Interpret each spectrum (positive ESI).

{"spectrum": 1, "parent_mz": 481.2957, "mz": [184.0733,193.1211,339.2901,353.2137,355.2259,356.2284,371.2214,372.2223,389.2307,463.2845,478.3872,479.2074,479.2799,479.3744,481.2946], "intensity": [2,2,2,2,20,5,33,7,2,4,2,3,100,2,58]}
Ranked ion formulas (unconfirmed): C22H45N2O7S+ (score 0.18, explains 85%). Retention 7.8 min.

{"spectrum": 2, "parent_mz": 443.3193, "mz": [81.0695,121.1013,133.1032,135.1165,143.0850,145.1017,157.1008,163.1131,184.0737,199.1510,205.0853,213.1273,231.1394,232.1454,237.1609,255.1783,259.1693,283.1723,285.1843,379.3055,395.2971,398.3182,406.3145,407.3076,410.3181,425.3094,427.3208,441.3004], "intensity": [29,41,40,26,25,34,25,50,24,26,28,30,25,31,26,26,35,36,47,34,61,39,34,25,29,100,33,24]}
Mass differences fit H2O to 425.3094. By mass alone: 163.1131 C11H15O+, 157.1008 C12H13+, 145.1017 C11H13+, 135.1165 C10H15+, 121.1013 C9H13+, 81.0695 C6H9+. Retention 7.9 min.

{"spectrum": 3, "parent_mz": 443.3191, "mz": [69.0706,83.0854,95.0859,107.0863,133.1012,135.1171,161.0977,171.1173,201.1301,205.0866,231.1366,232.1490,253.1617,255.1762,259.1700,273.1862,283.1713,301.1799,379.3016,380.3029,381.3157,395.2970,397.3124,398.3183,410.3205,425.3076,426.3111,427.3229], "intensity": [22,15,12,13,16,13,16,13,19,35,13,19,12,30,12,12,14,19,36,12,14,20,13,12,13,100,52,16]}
Mass differences fit H2O to 425.3076, CH2O2 to 397.3124, CH2O2 + H2O to 379.3016. By mass alone: 171.1173 C13H15+, 135.1171 C10H15+, 133.1012 C10H13+, 107.0863 C8H11+, 95.0859 C7H11+, 83.0854 C6H11+, 69.0706 C5H9+. Retention 7.9 min.

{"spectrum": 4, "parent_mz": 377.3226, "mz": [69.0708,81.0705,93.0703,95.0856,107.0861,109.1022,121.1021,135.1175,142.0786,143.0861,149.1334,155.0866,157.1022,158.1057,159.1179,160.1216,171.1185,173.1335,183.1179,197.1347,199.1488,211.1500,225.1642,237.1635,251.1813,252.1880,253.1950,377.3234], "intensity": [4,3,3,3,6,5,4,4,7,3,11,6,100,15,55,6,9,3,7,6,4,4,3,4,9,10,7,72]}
Best ion formula, uncertain: C28H41+. (p = 0.75). Retention 7.9 min.
Peaks:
m/z 377.3234 C28H41+ (precursor)
m/z 253.1950 C19H25+
m/z 252.1880 C19H24+•
m/z 251.1813 C19H23+
m/z 237.1635 C18H21+
m/z 183.1179 C14H15+
m/z 159.1179 C12H15+
m/z 157.1022 C12H13+
m/z 155.0866 C12H11+
m/z 149.1334 C11H17+
m/z 121.1021 C9H13+
m/z 109.1022 C8H13+
m/z 107.0861 C8H11+
m/z 69.0708 C5H9+

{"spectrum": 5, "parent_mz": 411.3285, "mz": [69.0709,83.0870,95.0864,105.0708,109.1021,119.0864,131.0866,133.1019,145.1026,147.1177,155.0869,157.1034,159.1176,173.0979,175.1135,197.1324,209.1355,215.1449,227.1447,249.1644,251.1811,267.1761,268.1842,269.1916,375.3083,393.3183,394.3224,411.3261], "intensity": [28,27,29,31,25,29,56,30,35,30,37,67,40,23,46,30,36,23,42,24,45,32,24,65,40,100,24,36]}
Mass differences fit H2O to 393.3183, 2 H2O to 375.3083. By mass alone: 159.1176 C12H15+, 147.1177 C11H15+, 133.1019 C10H13+, 131.0866 C10H11+, 119.0864 C9H11+, 109.1021 C8H13+, 105.0708 C8H9+, 95.0864 C7H11+, 69.0709 C5H9+. Retention 8.0 min.

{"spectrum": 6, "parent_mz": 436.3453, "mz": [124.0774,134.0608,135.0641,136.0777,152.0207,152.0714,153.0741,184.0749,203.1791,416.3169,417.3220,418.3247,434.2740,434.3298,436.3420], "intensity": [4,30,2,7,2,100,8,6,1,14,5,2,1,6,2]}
By mass alone: 152.0714 C8H10NO2+. Ranked ion formulas (unconfirmed): C26H46NO4+ (score 0.43, explains 57%). Retention 8.0 min.

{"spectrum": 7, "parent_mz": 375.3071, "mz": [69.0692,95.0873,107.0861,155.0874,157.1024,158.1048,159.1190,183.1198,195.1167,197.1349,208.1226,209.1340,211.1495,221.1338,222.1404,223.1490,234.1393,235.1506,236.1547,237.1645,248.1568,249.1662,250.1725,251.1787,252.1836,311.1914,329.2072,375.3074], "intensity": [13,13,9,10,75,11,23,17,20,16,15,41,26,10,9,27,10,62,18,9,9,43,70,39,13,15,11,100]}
By mass alone: 157.1024 C12H13+, 107.0861 C8H11+. Retention 8.0 min.

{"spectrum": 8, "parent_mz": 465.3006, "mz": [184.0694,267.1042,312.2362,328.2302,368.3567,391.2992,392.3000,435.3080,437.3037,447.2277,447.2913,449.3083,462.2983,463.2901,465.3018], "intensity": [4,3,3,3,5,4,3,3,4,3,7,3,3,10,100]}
Mass differences fit H2O to 447.2913, C2H2O3 to 391.2992. Retention 8.0 min.

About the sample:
Source given for the study: food metagenome
MS platform: maXis
Preparation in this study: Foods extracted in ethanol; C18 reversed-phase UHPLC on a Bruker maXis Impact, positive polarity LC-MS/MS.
Study design: Untargeted LC-MS/MS metabolomics of simple and complex foods extracted in ethanol, part of a global food survey (plate 1). Samples were run at different dilutions alongside solvent blanks and standard mixes.
Material: food
Method: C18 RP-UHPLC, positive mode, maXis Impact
Dose: 1x dilution
Extract: ethanol
Study: FOOD Project - Plate 1
Repository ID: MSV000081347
